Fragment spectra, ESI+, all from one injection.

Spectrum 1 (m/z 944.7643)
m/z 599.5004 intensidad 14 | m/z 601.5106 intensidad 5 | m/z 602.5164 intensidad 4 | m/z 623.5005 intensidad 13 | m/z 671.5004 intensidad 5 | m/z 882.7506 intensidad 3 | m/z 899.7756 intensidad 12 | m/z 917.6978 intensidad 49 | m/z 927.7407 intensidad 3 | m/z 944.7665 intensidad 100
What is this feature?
Best ion formula, uncertain: C61H102NO6+. Likely class: Glycerolipids. It comes off at 604 s.
Annotated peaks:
599.5004 = C39H67O4+
601.5106 = C38H67NO4+•
602.5164 = C38H68NO4+
623.5005 = C41H67O4+
671.5004 = C45H67O4+
899.7756 = C60H101NO4+•
927.7407 = C61H99O6+ (loss of NH3)
944.7665 = C61H102NO6+ (precursor)

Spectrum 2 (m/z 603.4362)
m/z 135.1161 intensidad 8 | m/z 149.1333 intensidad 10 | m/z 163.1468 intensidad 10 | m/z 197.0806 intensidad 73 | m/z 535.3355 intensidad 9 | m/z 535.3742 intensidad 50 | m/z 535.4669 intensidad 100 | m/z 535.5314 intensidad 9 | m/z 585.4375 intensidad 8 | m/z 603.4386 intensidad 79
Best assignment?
Losses from the precursor: C5H8 to 535.3742. Low-mass fragments fit 149.1333 C11H17+, 135.1161 C10H15+. It comes off at 598 s.

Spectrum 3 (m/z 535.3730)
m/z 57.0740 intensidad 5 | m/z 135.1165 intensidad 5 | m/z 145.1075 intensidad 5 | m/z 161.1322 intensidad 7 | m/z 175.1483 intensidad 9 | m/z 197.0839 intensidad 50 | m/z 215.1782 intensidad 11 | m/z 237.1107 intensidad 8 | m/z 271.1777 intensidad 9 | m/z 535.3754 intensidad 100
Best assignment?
Low-mass fragments fit 161.1322 C12H17+, 135.1165 C10H15+. It comes off at 598 s.

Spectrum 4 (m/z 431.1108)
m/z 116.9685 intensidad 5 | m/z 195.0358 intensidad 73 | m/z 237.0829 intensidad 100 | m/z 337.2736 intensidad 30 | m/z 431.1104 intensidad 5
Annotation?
Formula candidates: C17H23N2O9S+ (score 0.09, explains 72%). It comes off at 488 s.

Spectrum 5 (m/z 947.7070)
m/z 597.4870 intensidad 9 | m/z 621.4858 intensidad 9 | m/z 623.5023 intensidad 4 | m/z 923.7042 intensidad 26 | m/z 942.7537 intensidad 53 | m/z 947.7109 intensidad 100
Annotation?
Best ion formula, uncertain: C61H96NaO6+. It comes off at 587 s.

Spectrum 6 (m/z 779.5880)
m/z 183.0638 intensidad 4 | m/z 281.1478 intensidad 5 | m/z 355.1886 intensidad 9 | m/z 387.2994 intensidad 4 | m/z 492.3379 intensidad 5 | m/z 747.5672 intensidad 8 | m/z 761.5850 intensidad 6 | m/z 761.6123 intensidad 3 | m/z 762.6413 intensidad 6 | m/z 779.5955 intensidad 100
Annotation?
Losses from the precursor: CH4O to 747.5672. It comes off at 560 s.

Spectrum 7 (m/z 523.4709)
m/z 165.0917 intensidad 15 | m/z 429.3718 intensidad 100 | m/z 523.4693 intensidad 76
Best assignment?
Formula candidates: C33H63O4+ (score 0.51, explains 42%). The first would be C33H62O4 as [M+H]+. It comes off at 608 s.

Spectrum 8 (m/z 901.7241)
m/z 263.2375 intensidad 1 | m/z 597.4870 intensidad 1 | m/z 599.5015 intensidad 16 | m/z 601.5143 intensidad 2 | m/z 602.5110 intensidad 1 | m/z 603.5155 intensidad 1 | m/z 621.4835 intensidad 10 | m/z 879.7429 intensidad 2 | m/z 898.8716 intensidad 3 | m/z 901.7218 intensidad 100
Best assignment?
Best ion formula, uncertain: C57H98NaO6+. It comes off at 599 s.
Annotated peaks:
263.2375 = C18H31O+
601.5143 = C37H70NaO4+
603.5155 = C42H67O2+
621.4835 = C39H66NaO4+
901.7218 = C57H98NaO6+ (precursor)

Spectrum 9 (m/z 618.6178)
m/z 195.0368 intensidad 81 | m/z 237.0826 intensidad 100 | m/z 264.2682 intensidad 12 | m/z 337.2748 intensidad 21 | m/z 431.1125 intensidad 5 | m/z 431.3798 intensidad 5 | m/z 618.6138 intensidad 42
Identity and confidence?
Best ion formula, uncertain: C41H80NO2+. Much of the strong signal is not assigned to this ion. It comes off at 488 s.

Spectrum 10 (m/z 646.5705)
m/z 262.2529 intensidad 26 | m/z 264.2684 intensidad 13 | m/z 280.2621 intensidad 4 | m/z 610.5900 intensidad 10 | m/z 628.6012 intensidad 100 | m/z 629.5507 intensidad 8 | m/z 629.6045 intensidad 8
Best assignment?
Ion formula C41H76NO4+; adduct and structure open. Much of the strong signal is not assigned to this ion. It comes off at 486 s.

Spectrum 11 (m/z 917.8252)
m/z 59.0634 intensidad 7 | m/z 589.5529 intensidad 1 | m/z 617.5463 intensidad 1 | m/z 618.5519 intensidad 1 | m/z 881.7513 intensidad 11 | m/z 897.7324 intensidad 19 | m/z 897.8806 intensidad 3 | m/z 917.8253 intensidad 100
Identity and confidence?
Best ion formula, uncertain: C57H109N2O6+. This ion alone may not settle the call. It comes off at 637 s.

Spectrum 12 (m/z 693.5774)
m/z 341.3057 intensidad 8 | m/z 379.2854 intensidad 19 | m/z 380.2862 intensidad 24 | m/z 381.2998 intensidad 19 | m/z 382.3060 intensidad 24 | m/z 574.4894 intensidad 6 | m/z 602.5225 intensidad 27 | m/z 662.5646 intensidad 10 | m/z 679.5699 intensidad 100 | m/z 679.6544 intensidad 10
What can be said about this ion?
Best ion formula, uncertain: C41H77N2O6+. This ion alone may not settle the call. It comes off at 484 s.
Annotated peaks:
341.3057 = C21H41O3+
379.2854 = C23H39O4+
381.2998 = C23H41O4+

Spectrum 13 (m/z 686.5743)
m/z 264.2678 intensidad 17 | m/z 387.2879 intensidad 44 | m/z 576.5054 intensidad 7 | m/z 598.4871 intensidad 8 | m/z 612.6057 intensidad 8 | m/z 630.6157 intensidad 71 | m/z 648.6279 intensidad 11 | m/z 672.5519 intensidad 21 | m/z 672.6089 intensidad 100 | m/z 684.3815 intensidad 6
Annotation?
Likely inorganic or metal-containing ion. It comes off at 509 s.

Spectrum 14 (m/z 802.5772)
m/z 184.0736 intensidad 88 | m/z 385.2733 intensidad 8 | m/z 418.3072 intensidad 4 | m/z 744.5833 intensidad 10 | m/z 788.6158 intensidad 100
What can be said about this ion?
Best ion formula, uncertain: C47H81NO7P+. This scan alone may not settle the call. It comes off at 436 s.

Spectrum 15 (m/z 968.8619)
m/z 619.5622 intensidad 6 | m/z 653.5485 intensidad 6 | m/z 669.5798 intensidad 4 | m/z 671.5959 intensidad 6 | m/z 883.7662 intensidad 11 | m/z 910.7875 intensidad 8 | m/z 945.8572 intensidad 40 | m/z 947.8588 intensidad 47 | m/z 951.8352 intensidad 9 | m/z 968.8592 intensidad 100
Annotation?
Ion formula C62H114NO6+; adduct and structure open. It comes off at 650 s.

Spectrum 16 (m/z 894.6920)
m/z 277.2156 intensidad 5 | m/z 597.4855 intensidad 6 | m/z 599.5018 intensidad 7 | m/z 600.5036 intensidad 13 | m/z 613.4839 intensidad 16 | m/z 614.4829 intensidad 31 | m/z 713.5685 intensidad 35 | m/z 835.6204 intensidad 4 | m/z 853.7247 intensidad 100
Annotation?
Best ion formula, uncertain: C50H98NNaO8P+. This ion alone may not settle the call. It comes off at 538 s.

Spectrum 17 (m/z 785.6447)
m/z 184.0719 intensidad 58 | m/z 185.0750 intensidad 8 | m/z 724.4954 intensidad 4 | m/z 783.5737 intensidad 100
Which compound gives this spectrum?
Best ion formula, uncertain: C45H88N2O6P+. The selected precursor is its M+2 isotope peak. It comes off at 407 s.

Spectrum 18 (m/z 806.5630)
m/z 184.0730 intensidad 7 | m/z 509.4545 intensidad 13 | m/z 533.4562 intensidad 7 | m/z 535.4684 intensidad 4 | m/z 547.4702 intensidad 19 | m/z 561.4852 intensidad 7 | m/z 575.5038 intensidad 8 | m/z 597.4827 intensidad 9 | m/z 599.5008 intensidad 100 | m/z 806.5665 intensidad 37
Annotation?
A weak lead: PC 36:3, C44H82NO8P, [M+Na]+. This ion alone may not settle the call. It comes off at 593 s.
Annotated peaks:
535.4684 = C32H64NaO4+
806.5665 = C44H82NNaO8P+ (precursor)

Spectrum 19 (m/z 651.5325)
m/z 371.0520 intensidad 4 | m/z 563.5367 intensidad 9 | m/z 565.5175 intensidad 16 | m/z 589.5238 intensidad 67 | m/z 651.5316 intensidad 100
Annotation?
Likely inorganic or metal-containing ion. It comes off at 641 s.

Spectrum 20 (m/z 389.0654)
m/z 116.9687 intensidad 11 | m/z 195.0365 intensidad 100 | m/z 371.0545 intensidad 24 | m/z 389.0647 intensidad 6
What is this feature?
The ion at 195.0365 would be the monomer if this is a proton-bound dimer. Formula candidates: C19H13F3N2O2P+ (score 0.47, explains 85%). It comes off at 446 s.

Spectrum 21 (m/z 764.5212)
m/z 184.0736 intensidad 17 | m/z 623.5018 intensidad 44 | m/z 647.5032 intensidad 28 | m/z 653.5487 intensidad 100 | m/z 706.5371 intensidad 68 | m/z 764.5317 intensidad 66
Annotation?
Ion formula C43H75NO8P+; adduct and structure open. It comes off at 355 s.

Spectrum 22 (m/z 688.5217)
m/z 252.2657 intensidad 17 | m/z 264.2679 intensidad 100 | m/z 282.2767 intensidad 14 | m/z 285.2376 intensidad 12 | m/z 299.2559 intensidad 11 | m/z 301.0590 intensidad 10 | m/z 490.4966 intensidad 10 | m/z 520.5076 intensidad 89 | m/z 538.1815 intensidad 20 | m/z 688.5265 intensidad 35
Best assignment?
Best ion formula, uncertain: C38H75NO7P+. This scan alone may not settle the call. It comes off at 410 s.
Annotated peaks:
264.2679 = C18H34N+
490.4966 = C33H64NO+
520.5076 = C34H66NO2+
688.5265 = C38H75NO7P+ (precursor)

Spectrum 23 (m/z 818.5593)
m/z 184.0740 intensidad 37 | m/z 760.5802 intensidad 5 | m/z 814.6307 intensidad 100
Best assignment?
Best ion formula, uncertain: C45H82NNaO8P+. This ion alone may not settle the call. Much of the strong signal is not assigned to this ion. It comes off at 444 s.

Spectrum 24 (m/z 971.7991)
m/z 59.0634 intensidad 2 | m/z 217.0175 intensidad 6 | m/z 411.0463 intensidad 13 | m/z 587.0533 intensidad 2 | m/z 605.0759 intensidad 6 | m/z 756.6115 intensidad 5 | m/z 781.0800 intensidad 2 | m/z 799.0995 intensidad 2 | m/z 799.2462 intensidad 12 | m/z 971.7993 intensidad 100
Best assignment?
Best ion formula, uncertain: C59H107N2O8+. This ion alone may not settle the call. It comes off at 515 s.

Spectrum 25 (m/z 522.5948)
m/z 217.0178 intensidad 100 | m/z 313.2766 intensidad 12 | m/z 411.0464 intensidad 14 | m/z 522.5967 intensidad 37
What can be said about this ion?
Best ion formula, uncertain: C36H76N+. Much of the strong signal is not assigned to this ion. It comes off at 448 s.

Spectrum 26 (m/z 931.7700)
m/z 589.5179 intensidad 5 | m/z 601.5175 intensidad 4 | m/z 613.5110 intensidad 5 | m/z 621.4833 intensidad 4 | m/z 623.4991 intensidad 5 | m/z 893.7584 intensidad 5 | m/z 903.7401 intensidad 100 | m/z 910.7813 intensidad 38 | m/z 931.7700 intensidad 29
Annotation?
Best ion formula, uncertain: C61H103O6+. It comes off at 612 s.
Annotated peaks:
589.5179 = C38H69O4+
601.5175 = C39H69O4+
893.7584 = C58H101O6+ (loss of C3H2)
903.7401 = C59H99O6+ (loss of C2H4)
931.7700 = C61H103O6+ (precursor)

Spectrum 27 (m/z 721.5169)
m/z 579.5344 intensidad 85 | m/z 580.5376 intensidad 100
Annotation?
Best ion formula, uncertain: C40H75NaO7P+. This ion alone may not settle the call. It comes off at 439 s.

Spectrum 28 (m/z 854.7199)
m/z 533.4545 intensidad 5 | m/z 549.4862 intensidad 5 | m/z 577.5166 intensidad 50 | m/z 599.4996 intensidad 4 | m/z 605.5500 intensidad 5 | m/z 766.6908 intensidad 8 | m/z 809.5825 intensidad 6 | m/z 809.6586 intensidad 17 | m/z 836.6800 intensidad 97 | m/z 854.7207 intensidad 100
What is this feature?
Ion formula C54H96NO6+; adduct and structure open. This scan alone may not settle the call. It comes off at 586 s.

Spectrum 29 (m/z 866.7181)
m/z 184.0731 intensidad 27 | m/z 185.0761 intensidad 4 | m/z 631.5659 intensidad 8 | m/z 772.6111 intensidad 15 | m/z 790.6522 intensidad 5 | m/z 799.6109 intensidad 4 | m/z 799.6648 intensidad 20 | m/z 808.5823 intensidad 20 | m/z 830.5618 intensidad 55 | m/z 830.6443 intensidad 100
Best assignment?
Best ion formula, uncertain: C55H96NO6+. It comes off at 452 s.

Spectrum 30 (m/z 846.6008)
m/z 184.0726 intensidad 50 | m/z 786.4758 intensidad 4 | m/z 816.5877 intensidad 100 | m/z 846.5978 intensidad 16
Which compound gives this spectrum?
Best ion formula, uncertain: C49H85NO8P+. Likely class: Glycerophospholipids. It comes off at 391 s.
Annotated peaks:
184.0726 = C5H15NO4P+
816.5877 = C48H83NO7P+ (loss of CH2O)
846.5978 = C49H85NO8P+ (precursor)

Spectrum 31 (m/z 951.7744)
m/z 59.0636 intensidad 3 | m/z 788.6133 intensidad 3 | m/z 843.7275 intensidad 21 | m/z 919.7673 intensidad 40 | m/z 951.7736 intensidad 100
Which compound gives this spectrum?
Best ion formula, uncertain: C59H103N2O7+. This ion alone may not settle the call. It comes off at 535 s.

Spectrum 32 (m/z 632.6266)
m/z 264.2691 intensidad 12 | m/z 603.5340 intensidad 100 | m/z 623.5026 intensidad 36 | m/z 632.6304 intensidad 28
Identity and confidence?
Likely inorganic or metal-containing ion. It comes off at 629 s.

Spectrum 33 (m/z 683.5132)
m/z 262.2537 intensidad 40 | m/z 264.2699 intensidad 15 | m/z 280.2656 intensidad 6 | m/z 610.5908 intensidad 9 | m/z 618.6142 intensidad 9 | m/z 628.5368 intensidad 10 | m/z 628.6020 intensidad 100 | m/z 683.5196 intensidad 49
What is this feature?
Likely inorganic or metal-containing ion. This scan alone may not settle the call. It comes off at 488 s.

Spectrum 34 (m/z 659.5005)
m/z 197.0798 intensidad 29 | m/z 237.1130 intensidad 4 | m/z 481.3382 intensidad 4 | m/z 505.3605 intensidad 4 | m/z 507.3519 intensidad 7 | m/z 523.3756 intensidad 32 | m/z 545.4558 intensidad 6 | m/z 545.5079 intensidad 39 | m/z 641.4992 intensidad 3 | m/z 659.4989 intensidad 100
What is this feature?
Best ion formula, uncertain: C37H72O7P+. It comes off at 569 s.
Annotated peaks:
237.1130 = C13H17O4+
523.3756 = C27H56O7P+
545.4558 = C35H61O4+
545.5079 = C33H70O3P+
659.4989 = C37H72O7P+ (precursor)

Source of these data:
Species: Rattus norvegicus
Preparation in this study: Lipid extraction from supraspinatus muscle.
This injection: health: rotator cuff tear; time: 10 days after surgery; material: supraspinatus muscle; setting: right shoulder
Project: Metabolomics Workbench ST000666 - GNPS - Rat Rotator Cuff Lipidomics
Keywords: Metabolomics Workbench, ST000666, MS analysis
